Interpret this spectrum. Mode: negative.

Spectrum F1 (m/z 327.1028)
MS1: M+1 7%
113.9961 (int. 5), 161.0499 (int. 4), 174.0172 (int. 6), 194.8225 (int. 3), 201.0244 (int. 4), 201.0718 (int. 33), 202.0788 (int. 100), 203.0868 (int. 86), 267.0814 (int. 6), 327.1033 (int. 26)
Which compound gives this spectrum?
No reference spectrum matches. Candidate ion formulas, none certain: C19H16FO4- (score 0.13, explains 72%). RT = 4.4 min CE 40.

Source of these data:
Acquired on: Thermo Orbitrap Exploris 120
Preparation in this study: Colon (25 mg) homogenised in cold 80% methanol, dried, reconstituted; HILIC ( Premier ZHILIC) on Orbitrap Exploris 120, negative ESI, m/z 70-1050, pooled QC runs.
Run type: pooled QC
This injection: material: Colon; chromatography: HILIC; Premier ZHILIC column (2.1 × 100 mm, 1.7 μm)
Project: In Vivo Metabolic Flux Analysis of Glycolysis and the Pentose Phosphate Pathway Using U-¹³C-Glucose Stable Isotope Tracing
